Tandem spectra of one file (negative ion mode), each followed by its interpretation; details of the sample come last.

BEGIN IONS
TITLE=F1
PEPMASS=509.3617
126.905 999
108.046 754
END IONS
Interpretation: Ion formula probably C33H49O4-. A better scan would help confirm this. Much of the strong signal is not assigned to this ion. It comes off at 628 s.

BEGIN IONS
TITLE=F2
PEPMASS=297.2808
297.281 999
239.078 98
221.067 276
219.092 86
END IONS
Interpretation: Ion formula probably C19H37O2-. It comes off at 628 s.

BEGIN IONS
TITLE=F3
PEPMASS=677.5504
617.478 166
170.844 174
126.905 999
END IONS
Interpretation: Likely inorganic or metal-containing ion. A better scan would help confirm this. It comes off at 641 s.

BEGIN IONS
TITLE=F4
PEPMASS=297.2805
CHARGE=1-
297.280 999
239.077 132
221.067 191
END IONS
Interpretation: Likely formula C19H38O2 ([M-H]-, ion C19H37O2-). It comes off at 629 s.

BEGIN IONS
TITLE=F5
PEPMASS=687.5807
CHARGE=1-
642.578 372
641.574 999 C39H77O6- (CH2O2 lost)
312.290 194
END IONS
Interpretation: Ion formula probably C40H79O8-. A better scan would help confirm this. It comes off at 634 s.

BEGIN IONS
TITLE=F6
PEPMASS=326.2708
281.248 999 C18H33O2- (CH3NO lost)
183.012 474
END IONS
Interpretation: Ion formula C19H36NO3-; adduct and structure open. A better scan would help confirm this. It comes off at 642 s.

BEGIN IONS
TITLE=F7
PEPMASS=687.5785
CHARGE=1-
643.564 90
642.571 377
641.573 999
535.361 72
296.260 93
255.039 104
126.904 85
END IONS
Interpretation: Likely inorganic or metal-containing ion. It comes off at 637 s.

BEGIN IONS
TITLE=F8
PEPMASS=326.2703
282.281 999 C18H36NO- (CO2 lost)
281.249 999 C18H33O2- (CH3NO lost)
END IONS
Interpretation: Ion formula C19H36NO3-; adduct and structure open. It comes off at 644 s.

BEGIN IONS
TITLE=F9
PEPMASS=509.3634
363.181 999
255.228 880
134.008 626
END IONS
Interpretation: Ion formula probably C33H49O4-. A better scan would help confirm this. Much of the strong signal is not assigned to this ion. It comes off at 643 s.

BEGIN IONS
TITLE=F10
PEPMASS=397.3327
397.336 285 precursor
255.234 999 C16H31O2-
159.104 255
END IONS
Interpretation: Likely formula C24H46O4 ([M-H]-, ion C24H45O4-). A better scan would help confirm this. It comes off at 628 s.
Chance of each structure for C24H46O4 [M-H]-: 6-(2-methylheptadecan-9-yloxy)-6-oxohexanoic acid, CCCCCCCCC(CCCCCCC(C)C)OC(=O)CCCCC(=O)O (0.10) | 6-(2,15-dimethylhexadecan-8-yloxy)-6-oxohexanoic acid, CC(C)CCCCCCC(CCCCCC(C)C)OC(=O)CCCCC(=O)O (0.08) | 6-octadecan-9-yloxy-6-oxohexanoic acid, CCCCCCCCCC(CCCCCCCC)OC(=O)CCCCC(=O)O (0.07) | 6-(2-methylheptadecan-7-yloxy)-6-oxohexanoic acid, CCCCCCCCCCC(CCCCC(C)C)OC(=O)CCCCC(=O)O (0.06) | 6-octadecan-5-yloxy-6-oxohexanoic acid, CCCCCCCCCCCCCC(CCCC)OC(=O)CCCCC(=O)O (0.06) | not listed (0.63)

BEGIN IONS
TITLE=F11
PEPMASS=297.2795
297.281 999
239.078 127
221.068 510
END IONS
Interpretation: Likely formula C19H38O2 ([M-H]-, ion C19H37O2-). It comes off at 631 s.

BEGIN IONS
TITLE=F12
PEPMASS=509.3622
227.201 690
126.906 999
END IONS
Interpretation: Ion formula probably C27H54ClO6-. Another ion of the same compound would help confirm this. Much of the strong signal is not assigned to this ion. It comes off at 626 s.

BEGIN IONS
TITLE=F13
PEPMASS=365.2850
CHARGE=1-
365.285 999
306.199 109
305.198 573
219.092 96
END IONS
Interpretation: Ion formula probably C26H37O-. Another ion of the same compound would help confirm this. It comes off at 639 s.

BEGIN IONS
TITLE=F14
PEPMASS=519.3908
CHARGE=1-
475.392 157
474.391 397
473.386 999 C27H53O6- (CH2O2 lost)
457.353 44 C26H49O6- (C2H6O2 lost)
126.904 213
END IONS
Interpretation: Ion formula probably C28H55O8-. It comes off at 641 s.

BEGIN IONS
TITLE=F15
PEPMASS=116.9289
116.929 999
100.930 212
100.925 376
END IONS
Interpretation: Likely inorganic or metal-containing ion. A better scan would help confirm this. It comes off at 630 s.

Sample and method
Organism: Asparagopsis taxiformis
Acquired on: Bruker timsTOF
Material: gametophyte thalli
Sampling year: 2021
Time: Winter
Run details: chromatography: Reversed phase; Phenomenex Kinetex C18 (50 x 2.1mm,1.7um); temp: 20; fractiontype: B'
Study: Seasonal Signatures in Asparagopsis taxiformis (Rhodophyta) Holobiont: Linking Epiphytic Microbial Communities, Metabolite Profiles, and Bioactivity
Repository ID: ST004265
